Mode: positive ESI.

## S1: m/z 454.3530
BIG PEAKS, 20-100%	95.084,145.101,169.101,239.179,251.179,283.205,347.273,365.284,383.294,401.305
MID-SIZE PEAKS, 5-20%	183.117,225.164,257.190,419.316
Neutral losses: H2O + NH3 to 419.316. C26H48NO5+; most likely C26H44O5 as [M+NH4]+. No structure assigned. Likely class: Steroids and steroid derivatives. (p = 0.90). Retention time: 4.5 min.

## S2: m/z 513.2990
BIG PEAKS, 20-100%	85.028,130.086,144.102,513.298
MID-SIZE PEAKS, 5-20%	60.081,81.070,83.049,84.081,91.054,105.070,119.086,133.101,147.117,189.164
By mass alone: 144.102 C7H14NO2+, 130.086 C6H12NO2+, 119.086 C9H11+, 85.028 C4H5O2+, 60.081 C3H10N+. Often a marker: 85.028 (the acylcarnitine marker); isomers are possible. Ranked ion formulas (unconfirmed): C26H45N2O6S+ (97% of fragment height). Retention time: 4.7 min.

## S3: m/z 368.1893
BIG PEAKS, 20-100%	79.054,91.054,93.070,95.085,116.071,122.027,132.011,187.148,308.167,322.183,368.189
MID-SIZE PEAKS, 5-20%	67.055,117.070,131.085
Neutral losses: CH2O2 to 322.183. C19H30NO4S+; most likely C19H29NO4S as [M+H]+. No structure assigned. (p = 0.90). Retention time: 4.7 min.

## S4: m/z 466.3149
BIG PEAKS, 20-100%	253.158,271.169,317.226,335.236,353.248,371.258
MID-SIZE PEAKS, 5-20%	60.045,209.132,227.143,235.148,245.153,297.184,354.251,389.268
C26H44NO6+; most likely C26H40O6 as [M+NH4]+. No structure assigned. Likely class: Steroids and steroid derivatives. (p = 0.71). Retention time: 4.6 min.

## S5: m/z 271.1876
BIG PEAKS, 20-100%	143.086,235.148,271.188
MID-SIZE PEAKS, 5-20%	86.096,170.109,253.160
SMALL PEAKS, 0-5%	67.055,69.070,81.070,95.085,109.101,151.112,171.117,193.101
By mass alone: 86.096 C5H12N+, 69.070 C5H9+, 67.055 C5H7+. Often a marker: 86.096 (leucine or isoleucine immonium); isomers are possible. Retention time: 4.6 min.

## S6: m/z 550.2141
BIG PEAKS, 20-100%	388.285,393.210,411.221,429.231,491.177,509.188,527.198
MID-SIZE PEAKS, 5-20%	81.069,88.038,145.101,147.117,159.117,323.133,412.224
By mass alone: 159.117 C12H15+, 147.117 C11H15+, 145.101 C11H13+. Retention time: 4.5 min.

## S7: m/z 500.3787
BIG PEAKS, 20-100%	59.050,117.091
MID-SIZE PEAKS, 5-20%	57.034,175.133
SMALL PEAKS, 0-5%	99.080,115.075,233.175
Likely PPG (8), CC(O)COC(C)COC(C)COC(C)COC(C)COC(C)COC(C)COC(C)CO (C24H50O9, [M+NH4]+). Likely class: Organooxygen compounds. (p = 0.72). Retention time: 4.6 min.
Chance of each structure for C24H50O9 [M+NH4]+: PPG (8), CC(O)COC(C)COC(C)COC(C)COC(C)COC(C)COC(C)COC(C)CO, p=72% | CC(O)COC(C)COC(C)COC(C)COCC(C)OCC(C)OCC(C)OCC(C)O, p=6% | other, p=22%

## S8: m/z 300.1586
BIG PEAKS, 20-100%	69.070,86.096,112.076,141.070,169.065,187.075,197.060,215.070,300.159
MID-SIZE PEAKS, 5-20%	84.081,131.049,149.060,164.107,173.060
[M+H]+ of C18H21NO3; best candidate, uncertain: O=C(C=CC=CC=Cc1ccc(O)c(O)c1)N1CCCCC1. (p = 0.56). Retention time: 4.6 min.
Chance of each structure for C18H21NO3 [M+H]+: O=C(C=CC=CC=Cc1ccc(O)c(O)c1)N1CCCCC1, p=56% | other, p=44%

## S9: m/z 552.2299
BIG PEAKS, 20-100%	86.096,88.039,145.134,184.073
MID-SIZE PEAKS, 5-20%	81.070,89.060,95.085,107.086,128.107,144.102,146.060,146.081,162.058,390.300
Ion formula probably C24H34N5O10+. The call may need more than this one scan. (p = 0.55). Retention time: 4.6 min.

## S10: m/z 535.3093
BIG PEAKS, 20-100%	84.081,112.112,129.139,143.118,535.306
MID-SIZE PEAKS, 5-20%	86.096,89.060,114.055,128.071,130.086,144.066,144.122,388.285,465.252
By mass alone: 143.118 C7H15N2O+, 129.139 C7H17N2+, 128.071 C6H10NO2+, 112.112 C7H14N+, 84.081 C5H10N+. Often a marker: 84.081 (lysine or pipecolate immonium); isomers are possible. Retention time: 4.5 min.

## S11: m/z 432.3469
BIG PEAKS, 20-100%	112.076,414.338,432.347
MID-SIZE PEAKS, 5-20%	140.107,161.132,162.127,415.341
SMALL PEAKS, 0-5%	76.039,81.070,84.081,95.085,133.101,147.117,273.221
Neutral losses: H2O to 414.338. [M+H]+ of C27H45NO3; a weak lead is CC1CNC2C(C)C3C(CC4C5CCC6CC(O)CCC6(C)C5CCC43C)OC2(O)C1 or something close to it. (p = 0.50). Retention time: 4.5 min.
Chance of each structure for C27H45NO3 [M+H]+: CC1CNC2C(C)C3C(CC4C5CCC6CC(O)CCC6(C)C5CCC43C)OC2(O)C1, p=35% | CC1CNC2(CC1O)OC1CC3C4CCC5CC(O)CCC5(C)C4CCC3(C)C1C2C, p=6% | Peimine, CC1CCC2N(C1)CC1C3CC4C(CC(O)C5CC(O)CCC54C)C3CCC1C2(C)O, p=3% | other, p=56%

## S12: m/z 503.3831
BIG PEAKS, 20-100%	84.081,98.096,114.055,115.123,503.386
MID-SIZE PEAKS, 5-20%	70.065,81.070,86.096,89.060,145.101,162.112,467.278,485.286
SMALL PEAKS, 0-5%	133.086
Ion formula probably C30H51N2O4+. (p = 0.70). Retention time: 4.7 min.

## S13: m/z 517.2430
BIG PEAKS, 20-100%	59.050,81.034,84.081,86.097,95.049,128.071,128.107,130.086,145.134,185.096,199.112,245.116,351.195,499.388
By mass alone: 145.134 C7H17N2O+, 130.086 C6H12NO2+, 128.107 C7H14NO+, 95.049 C6H7O+, 86.097 C5H12N+. Often a marker: 86.097 (leucine or isoleucine immonium); isomers are possible. Retention time: 4.6 min.

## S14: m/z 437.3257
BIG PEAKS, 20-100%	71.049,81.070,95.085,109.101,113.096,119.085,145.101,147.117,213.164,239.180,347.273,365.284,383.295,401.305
Neutral losses: 2 H2O to 401.305, 3 H2O to 383.295. By mass alone: 119.085 C9H11+, 113.096 C7H13O+, 109.101 C8H13+, 95.085 C7H11+, 81.070 C6H9+. Retention time: 4.5 min.

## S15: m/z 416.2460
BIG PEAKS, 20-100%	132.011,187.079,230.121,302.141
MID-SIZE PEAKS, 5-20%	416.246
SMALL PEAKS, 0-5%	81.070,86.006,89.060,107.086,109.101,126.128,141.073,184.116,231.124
Ion formula probably C21H38NO5S+. This scan alone may not settle the call. (p = 0.71). Retention time: 4.6 min.

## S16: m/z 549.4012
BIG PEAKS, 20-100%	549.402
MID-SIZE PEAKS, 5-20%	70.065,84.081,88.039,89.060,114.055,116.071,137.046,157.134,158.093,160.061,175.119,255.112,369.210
C30H53N4O5+; most likely C30H52N4O5 as [M+H]+. No structure assigned. (p = 0.80). Retention time: 4.7 min.
Chance of each structure for C30H52N4O5 [M+H]+: Arg-UDCA, CC(CCC(=O)NC(CCCNC(=N)N)C(=O)O)C1CCC2C3C(O)CC4CC(O)CCC4(C)C3CCC12C, p=23% | other, p=77%

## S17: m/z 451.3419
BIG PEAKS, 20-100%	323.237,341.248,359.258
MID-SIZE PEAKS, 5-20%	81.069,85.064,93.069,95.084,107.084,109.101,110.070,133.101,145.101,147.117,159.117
Ion formula C27H47O5+; adduct and structure open. This scan alone may not settle the call. Retention time: 4.5 min.

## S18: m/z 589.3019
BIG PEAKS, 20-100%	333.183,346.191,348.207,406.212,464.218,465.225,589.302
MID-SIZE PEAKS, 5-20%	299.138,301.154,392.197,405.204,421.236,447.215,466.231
C33H41N4O6+; most likely C33H40N4O6 as [M+H]+. No structure assigned. Likely class: Tetrapyrroles and derivatives. (p = 0.84). Retention time: 4.5 min.
Chance of each structure for C33H40N4O6 [M+H]+: CC=C1C(=CC2=NC(=Cc3[nH]c(CC4NC(=O)C(CC)=C4C)c(C)c3CCC(=O)O)C(CCC(=O)O)=C2C)NC(=O)C1C (in silico), p=10% | other, p=90%

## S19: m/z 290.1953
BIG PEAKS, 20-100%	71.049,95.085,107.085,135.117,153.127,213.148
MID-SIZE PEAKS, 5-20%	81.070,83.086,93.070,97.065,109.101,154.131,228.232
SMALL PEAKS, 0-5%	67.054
C14H28NO5+; most likely C14H24O5 as [M+NH4]+. No structure assigned. (p = 0.83). Retention time: 4.6 min.

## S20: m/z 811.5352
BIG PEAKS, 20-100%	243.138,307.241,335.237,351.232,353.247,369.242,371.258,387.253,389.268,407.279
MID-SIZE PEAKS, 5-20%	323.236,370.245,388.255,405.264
Ion formula probably C36H79N2O17+. Another ion of the same compound would help confirm this. (p = 0.54). Retention time: 4.7 min.

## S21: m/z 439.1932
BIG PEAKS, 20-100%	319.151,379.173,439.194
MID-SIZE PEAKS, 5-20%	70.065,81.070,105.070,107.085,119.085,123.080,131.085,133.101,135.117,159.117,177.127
Neutral losses: C2H4O2 to 379.173. By mass alone: 159.117 C12H15+, 133.101 C10H13+, 123.080 C8H11O+, 119.085 C9H11+, 70.065 C4H8N+. Retention time: 4.6 min.

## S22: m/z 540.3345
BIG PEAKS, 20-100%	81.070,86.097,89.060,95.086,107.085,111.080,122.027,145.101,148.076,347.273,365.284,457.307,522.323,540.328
Neutral losses: H2O to 522.323. By mass alone: 111.080 C7H11O+, 107.085 C8H11+, 95.086 C7H11+, 89.060 C4H9O2+, 81.070 C6H9+. Often a marker: 89.060 (polyethylene glycol unit); isomers are possible. Ranked ion formulas (unconfirmed): C29H50NO6S+ (91% of fragment height). The first would be C29H49NO6S as [M+H]+. Retention time: 4.5 min.

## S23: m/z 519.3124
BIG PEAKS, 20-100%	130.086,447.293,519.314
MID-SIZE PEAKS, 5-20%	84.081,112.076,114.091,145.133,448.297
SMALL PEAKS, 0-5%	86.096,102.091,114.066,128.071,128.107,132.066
By mass alone: 145.133 C7H17N2O+, 130.086 C6H12NO2+, 114.091 C6H12NO+, 112.076 C6H10NO+, 84.081 C5H10N+. Often a marker: 84.081 (lysine or pipecolate immonium); isomers are possible. Retention time: 4.6 min.

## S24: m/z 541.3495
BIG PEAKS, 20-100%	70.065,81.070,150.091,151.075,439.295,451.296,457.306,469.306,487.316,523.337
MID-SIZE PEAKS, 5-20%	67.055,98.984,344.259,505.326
Ion formula probably C28H49N2O8+. (p = 0.59). Retention time: 4.7 min.

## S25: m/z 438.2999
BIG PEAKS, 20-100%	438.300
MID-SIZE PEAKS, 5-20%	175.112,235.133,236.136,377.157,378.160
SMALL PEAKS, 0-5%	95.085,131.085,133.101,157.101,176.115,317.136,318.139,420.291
Neutral losses: H2O to 420.291. Ion formula probably C28H40NO3+. Retention time: 4.5 min.

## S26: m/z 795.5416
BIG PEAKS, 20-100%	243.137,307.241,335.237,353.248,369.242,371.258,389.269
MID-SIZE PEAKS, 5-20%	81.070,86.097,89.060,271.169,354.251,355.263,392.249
By mass alone: 89.060 C4H9O2+, 86.097 C5H12N+, 81.070 C6H9+. Often a marker: 89.060 (polyethylene glycol unit); isomers are possible. Retention time: 4.7 min.

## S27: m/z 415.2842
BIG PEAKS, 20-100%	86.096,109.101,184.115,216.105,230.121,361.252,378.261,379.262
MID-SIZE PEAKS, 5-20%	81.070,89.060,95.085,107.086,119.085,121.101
Neutral losses: 3 H2O to 361.252. By mass alone: 109.101 C8H13+, 95.085 C7H11+, 89.060 C4H9O2+, 86.096 C5H12N+, 81.070 C6H9+. Often a marker: 89.060 (polyethylene glycol unit), 86.096 (leucine or isoleucine immonium); isomers are possible. Retention time: 4.7 min.

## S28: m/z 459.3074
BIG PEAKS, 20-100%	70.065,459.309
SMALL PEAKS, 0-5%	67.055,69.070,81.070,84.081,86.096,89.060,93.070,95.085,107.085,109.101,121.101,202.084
By mass alone: 95.085 C7H11+, 89.060 C4H9O2+, 86.096 C5H12N+, 81.070 C6H9+, 70.065 C4H8N+. Often a marker: 89.060 (polyethylene glycol unit), 70.065 (proline immonium); isomers are possible. Ranked ion formulas (unconfirmed): C23H43N2O7+ (96% of fragment height). Retention time: 4.5 min.

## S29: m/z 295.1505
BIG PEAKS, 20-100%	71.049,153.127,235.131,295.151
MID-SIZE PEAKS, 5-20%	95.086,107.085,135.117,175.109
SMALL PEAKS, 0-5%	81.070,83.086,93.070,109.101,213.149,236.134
Neutral losses: C2H4O2 to 235.131. C14H24NaO5+; most likely C14H24O5 as [M+Na]+. No structure assigned. This scan alone may not settle the call. (p = 0.78). Retention time: 4.6 min.

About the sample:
Species: Homo sapiens
MS platform: Q Exactive
Study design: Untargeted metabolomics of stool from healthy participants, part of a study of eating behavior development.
Material: stool
Clinical group: healthy
Method: C18 RP-UHPLC, Q Exactive, positive mode
Extract: ethanol-water (9:1)
Project: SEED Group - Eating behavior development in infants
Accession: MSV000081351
